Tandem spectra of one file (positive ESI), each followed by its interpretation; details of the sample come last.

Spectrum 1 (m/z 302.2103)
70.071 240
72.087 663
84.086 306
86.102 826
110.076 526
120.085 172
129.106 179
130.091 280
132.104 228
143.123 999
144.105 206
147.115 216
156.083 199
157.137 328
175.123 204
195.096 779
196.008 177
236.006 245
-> Ion formula probably C14H28N3O4+. This scan alone may not settle the call. Much of the strong signal is not assigned to this ion. Elutes at 183 s.

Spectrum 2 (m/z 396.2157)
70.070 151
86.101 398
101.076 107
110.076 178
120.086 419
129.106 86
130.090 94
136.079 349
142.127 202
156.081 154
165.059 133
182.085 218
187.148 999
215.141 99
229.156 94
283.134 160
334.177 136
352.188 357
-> Composition C19H30N3O6+; not identified further. This scan alone may not settle the call. Elutes at 184 s.

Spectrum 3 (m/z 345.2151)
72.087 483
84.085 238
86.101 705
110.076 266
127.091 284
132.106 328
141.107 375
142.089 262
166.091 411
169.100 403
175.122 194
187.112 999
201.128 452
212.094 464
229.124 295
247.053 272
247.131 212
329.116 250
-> C15H29N4O5+; most likely C15H28N4O5 as [M+H]+. No structure assigned. Much of the strong signal is not assigned to this ion. Elutes at 185 s.

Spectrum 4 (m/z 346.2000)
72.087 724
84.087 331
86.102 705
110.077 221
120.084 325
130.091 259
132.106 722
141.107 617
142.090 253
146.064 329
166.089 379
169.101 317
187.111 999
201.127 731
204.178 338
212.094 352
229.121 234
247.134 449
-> C15H28N3O6+; most likely C15H27N3O6 as [M+H]+. No structure assigned. Much of the strong signal is not assigned to this ion. Elutes at 186 s.

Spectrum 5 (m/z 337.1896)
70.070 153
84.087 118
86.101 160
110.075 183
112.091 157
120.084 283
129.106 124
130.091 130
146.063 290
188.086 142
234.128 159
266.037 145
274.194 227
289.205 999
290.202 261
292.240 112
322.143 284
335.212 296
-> Reads as calcium adduct ion (CaC18H33OS+). Elutes at 187 s.

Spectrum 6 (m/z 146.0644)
77.044 32
91.059 138 C4H11S+ (C2HNO lost)
95.055 22
101.044 35
103.058 20
105.050 87
117.061 91
118.069 50 C5H12NS+ (CO lost)
119.054 24
128.054 999 C6H10NS+ (H2O lost)
129.050 316
130.048 38
146.064 348 precursor
-> C6H12NOS+; most likely C6H11NOS as [M+H]+. No structure assigned. This scan alone may not settle the call. Elutes at 188 s.

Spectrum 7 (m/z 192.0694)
91.059 25
104.054 20
118.069 58 C5H12NS+ (C2H2O3 lost)
128.054 560 C6H10NS+ (CH2O2 + H2O lost)
129.054 49
132.048 205 C5H10NOS+ (C2H4O2 lost)
146.064 999 C6H12NOS+ (CH2O2 lost)
147.067 68
-> Tentatively N-acetyl-dl-methionine, CSCCC(NC(C)=O)C(=O)O (C7H13NO3S, [M+H]+). Likely class: Carboxylic acids and derivatives. Elutes at 189 s.
Possible structures for C7H13NO3S [M+H]+ (probability): 52% N-acetyl-dl-methionine, CSCCC(NC(C)=O)C(=O)O | 5% CC(=O)CNC(CCS)C(=O)O | 43% something else

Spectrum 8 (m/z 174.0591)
91.059 80 C4H11S+ (C3HNO2 lost)
103.059 20
104.054 57 C4H10NS+ (C3H2O2 lost)
105.050 50
117.062 39
118.069 75 C5H12NS+ (C2O2 lost)
128.054 999 C6H10NS+ (CH2O2 lost)
129.051 152
130.048 22
132.049 361 C5H10NOS+ (C2H2O lost)
146.064 667
147.068 60
-> Ion formula probably C7H12NO2S+. Elutes at 190 s.
Possible structures for C7H13NO3S [M+H-H2O]+ (probability): 21% N-acetyl-dl-methionine, CSCCC(NC(C)=O)C(=O)O | 79% something else

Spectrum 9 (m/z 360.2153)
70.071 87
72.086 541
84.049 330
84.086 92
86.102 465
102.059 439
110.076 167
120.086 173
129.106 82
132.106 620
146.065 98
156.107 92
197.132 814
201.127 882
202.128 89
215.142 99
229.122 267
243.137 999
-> C16H30N3O6+; most likely C16H29N3O6 as [M+H]+. No structure assigned. Elutes at 191 s.

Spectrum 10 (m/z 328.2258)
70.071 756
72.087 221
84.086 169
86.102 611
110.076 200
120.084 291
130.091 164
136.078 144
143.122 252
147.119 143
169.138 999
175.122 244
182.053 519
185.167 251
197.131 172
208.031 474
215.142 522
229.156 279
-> Ion formula probably C16H30N3O4+. Much of the strong signal is not assigned to this ion. Elutes at 191 s.

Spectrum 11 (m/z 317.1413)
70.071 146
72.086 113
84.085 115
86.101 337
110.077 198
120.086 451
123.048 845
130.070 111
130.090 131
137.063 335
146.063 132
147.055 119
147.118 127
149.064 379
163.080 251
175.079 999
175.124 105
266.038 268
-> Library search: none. Formula: undetermined. Elutes at 192 s.

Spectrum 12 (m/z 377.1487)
84.087 44
86.101 56
110.074 40
120.085 98
129.107 29
130.091 40
136.080 28
146.063 28
166.090 31
172.090 129 C12H12O+•
198.070 48
200.084 60 C11H10N3O+ (C6H11NO5 lost)
216.080 112 C11H10N3O2+ (C6H11NO4 lost)
243.091 999 C12H11N4O2+ (C5H10O4 lost)
244.094 117
359.135 42
375.191 30
377.147 316 precursor
-> Tentatively Riboflavin, Cc1cc2nc3c(=O)[nH]c(=O)nc-3n(CC(O)C(O)C(O)CO)c2cc1C (C17H20N4O6, [M+H]+). Likely class: Pteridines and derivatives. This scan alone may not settle the call. Elutes at 193 s.
Possible structures for C17H20N4O6 [M+H]+ (probability): 54% Riboflavin, Cc1cc2nc3c(=O)[nH]c(=O)nc-3n(CC(O)C(O)C(O)CO)c2cc1C | 7% Cc1ccc2c(nc3c(=O)[nH]c(=O)nc-3n2CC(O)C(O)C(O)CO)c1C | 4% Cc1cc2nc3[nH]c(=O)n(CC(O)C(O)C(O)CO)c(=O)c3nc2cc1C | 35% something else

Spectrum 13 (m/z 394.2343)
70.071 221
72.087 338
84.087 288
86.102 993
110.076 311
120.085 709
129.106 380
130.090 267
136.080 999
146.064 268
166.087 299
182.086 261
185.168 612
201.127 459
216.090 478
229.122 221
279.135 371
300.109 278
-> Ion formula probably C20H32N3O5+. This scan alone may not settle the call. Elutes at 194 s.

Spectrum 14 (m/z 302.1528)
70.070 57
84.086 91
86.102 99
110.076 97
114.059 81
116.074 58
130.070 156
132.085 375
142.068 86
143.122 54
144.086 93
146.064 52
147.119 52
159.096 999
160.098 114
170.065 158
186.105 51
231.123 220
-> Ion formula probably C16H20N3O3+. This scan alone may not settle the call. Much of the strong signal is not assigned to this ion. Elutes at 195 s.

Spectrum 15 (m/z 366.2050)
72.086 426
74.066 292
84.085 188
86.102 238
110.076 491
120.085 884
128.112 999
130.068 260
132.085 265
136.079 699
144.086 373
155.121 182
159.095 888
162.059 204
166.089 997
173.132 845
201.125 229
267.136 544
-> Ion formula probably C18H28N3O5+. Much of the strong signal is not assigned to this ion. Elutes at 197 s.

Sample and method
Sample origin: Mus musculus
MS platform: impact
Preparation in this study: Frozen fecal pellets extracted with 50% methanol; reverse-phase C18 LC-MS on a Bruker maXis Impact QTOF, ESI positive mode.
Extract: 50% methanol
Treatment: uninfected control
Infection phase: post
Time: day 14 post-infection
Health: healthy
Method: LC-MS C18 positive ESI, maXis Impact
Material: feces
Latitude and longitude as deposited: 32.84 N, 117.26 W
Tags: Chagas, fecal, Trypanosoma cruzi
Repository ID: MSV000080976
